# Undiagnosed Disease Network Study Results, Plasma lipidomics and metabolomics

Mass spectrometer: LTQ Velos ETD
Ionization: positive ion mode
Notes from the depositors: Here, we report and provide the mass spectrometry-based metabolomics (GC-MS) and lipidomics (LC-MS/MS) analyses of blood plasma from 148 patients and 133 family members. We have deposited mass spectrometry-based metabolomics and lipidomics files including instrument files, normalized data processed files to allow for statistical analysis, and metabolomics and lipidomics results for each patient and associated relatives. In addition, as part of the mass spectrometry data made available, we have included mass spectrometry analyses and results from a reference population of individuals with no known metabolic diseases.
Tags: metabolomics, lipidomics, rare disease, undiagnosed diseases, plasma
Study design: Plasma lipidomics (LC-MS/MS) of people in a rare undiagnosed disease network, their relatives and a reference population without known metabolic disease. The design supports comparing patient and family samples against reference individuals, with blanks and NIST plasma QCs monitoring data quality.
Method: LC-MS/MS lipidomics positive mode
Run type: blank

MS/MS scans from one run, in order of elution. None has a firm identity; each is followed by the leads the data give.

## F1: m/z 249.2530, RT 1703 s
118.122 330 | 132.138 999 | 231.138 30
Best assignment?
Small ions: 132.138 C7H18NO+, 118.122 C6H16NO+.

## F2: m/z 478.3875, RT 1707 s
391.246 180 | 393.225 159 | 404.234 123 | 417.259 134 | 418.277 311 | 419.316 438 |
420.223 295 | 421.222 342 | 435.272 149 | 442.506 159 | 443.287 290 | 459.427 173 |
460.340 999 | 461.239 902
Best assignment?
Best ion formula, uncertain: C29H52NO4+. A better scan would help confirm this.

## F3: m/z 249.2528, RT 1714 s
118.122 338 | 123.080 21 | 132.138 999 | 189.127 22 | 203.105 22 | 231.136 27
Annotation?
Small ions: 132.138 C7H18NO+, 118.122 C6H16NO+.

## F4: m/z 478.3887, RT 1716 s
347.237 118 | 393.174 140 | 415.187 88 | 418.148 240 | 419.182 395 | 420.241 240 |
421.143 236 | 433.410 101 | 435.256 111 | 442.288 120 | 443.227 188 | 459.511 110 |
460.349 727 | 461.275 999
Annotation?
Best ion formula, uncertain: C29H52NO4+. A better scan would help confirm this.

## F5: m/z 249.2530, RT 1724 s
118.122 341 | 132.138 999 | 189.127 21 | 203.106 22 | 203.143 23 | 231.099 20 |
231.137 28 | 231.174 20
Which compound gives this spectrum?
Small ions: 132.138 C7H18NO+, 118.122 C6H16NO+.

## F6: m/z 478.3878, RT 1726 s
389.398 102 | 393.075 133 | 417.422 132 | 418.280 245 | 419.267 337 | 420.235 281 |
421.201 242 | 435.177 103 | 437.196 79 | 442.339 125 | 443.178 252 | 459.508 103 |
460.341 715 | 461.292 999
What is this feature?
Best ion formula, uncertain: C29H52NO4+. A better scan would help confirm this.

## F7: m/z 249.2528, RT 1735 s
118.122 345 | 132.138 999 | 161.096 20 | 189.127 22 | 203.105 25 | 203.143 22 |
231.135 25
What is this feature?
Small ions: 132.138 C7H18NO+, 118.122 C6H16NO+.

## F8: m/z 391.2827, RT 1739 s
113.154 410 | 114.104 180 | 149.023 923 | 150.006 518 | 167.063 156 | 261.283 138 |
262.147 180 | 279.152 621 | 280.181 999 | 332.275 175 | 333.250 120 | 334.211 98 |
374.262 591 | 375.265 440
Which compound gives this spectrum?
Best ion formula, uncertain: C24H39O4+.

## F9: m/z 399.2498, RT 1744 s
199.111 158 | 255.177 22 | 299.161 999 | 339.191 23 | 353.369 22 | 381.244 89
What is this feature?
[M+H]+ of C18H39O7P; a weak lead is Tri(butoxyethyl)phosphate, CCCCOCCOP(=O)(OCCOCCCC)OCCOCCCC or something close to it.
Structure candidates for C18H39O7P [M+H]+, most likely first: Tri(butoxyethyl)phosphate, CCCCOCCOP(=O)(OCCOCCCC)OCCOCCCC (0.39); other (0.61)
Annotated peaks: 199.111 C14H15O+; 299.161 C12H28O6P+

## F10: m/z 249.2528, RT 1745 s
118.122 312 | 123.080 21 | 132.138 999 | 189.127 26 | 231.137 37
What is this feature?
Small ions: 132.138 C7H18NO+, 118.122 C6H16NO+.

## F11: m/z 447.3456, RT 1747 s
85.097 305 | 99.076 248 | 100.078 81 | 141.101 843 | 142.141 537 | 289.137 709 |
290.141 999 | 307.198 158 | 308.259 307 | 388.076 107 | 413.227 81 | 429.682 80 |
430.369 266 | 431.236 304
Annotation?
Best ion formula, uncertain: C28H47O4+. A better scan would help confirm this. Much of the strong signal is not assigned to this ion.

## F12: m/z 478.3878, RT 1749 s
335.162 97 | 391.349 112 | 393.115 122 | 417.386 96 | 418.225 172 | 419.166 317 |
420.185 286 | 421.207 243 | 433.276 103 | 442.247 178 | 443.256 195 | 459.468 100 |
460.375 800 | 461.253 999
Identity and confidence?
Best ion formula, uncertain: C29H52NO4+.

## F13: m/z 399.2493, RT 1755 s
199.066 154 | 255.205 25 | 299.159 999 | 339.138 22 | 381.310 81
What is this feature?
The ion is C18H40O7P+. A better scan would help confirm this.

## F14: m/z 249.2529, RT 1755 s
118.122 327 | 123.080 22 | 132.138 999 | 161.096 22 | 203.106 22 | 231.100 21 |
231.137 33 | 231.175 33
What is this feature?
Small ions: 132.138 C7H18NO+, 118.122 C6H16NO+.

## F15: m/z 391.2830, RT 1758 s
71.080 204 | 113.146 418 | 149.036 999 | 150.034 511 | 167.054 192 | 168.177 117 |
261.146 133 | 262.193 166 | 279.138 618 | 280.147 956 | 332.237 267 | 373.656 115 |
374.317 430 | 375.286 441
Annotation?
Best ion formula, uncertain: C24H39O4+. Much of the strong signal is not assigned to this ion.

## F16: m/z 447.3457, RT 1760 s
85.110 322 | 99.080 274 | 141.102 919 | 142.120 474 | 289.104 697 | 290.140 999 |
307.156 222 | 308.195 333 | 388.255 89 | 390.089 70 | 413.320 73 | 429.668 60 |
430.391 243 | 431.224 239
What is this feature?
Best ion formula, uncertain: C28H47O4+. A better scan would help confirm this. Much of the strong signal is not assigned to this ion.

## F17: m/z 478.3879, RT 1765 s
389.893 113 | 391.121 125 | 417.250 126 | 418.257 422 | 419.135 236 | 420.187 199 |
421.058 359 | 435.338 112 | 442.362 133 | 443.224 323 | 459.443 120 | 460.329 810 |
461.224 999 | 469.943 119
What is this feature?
Best ion formula, uncertain: C29H52NO4+. A better scan would help confirm this.

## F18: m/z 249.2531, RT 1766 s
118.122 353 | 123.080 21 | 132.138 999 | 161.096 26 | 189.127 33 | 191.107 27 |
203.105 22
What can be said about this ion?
Small ions: 132.138 C7H18NO+, 118.122 C6H16NO+.

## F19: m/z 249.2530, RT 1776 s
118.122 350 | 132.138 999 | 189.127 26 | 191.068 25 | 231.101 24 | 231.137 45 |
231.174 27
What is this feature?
Small ions: 132.138 C7H18NO+, 118.122 C6H16NO+.

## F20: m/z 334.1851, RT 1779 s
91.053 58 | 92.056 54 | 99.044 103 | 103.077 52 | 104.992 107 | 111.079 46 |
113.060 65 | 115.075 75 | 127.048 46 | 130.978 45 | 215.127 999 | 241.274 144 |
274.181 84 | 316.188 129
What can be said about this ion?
Tentative formulas, best first: C15H28NO7+ 0.30.

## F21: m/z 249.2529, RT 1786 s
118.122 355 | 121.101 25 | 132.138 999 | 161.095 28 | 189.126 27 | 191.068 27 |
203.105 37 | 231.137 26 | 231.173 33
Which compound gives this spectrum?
Small ions: 132.138 C7H18NO+, 118.122 C6H16NO+.

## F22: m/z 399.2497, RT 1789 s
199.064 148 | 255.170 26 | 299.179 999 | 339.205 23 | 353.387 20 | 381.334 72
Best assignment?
Likely Tri(butoxyethyl)phosphate, CCCCOCCOP(=O)(OCCOCCCC)OCCOCCCC (C18H39O7P, [M+H]+). A better scan would help confirm this.
Structure candidates for C18H39O7P [M+H]+, most likely first: Tri(butoxyethyl)phosphate, CCCCOCCOP(=O)(OCCOCCCC)OCCOCCCC (0.85); other (0.15)
Annotated peaks: 299.179 C16H28O3P+

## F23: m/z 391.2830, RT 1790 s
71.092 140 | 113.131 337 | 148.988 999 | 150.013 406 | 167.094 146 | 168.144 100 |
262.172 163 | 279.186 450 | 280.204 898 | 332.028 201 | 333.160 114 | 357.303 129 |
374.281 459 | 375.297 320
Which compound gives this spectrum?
Best ion formula, uncertain: C24H39O4+. A better scan would help confirm this.

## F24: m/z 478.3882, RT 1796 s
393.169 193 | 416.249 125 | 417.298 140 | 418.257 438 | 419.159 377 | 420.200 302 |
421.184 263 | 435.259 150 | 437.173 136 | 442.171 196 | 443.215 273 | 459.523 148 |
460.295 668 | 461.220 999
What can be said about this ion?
Best ion formula, uncertain: C29H52NO4+. A better scan would help confirm this.

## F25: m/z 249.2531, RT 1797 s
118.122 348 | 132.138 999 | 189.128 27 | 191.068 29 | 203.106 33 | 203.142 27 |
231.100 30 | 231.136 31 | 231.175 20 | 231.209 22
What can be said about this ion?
Small ions: 132.138 C7H18NO+, 118.122 C6H16NO+.

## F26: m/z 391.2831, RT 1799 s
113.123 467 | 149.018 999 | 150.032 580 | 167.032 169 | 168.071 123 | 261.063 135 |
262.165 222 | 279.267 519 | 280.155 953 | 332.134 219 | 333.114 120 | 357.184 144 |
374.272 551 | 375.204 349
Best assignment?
Best ion formula, uncertain: C24H39O4+. Much of the strong signal is not assigned to this ion.

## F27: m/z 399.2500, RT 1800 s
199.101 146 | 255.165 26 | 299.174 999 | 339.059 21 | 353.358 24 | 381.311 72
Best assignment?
The ion is C18H40O7P+. A better scan would help confirm this. Much of the strong signal is not assigned to this ion.

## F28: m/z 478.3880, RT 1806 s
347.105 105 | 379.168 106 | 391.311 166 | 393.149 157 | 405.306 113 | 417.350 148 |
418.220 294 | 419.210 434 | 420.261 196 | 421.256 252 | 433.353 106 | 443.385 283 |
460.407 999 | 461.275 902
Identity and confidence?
Best ion formula, uncertain: C29H52NO4+. A better scan would help confirm this.

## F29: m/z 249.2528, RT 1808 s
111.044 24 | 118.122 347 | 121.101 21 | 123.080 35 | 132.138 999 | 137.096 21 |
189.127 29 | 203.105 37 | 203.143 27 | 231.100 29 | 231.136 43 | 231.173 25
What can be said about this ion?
Small ions: 132.138 C7H18NO+, 118.122 C6H16NO+.
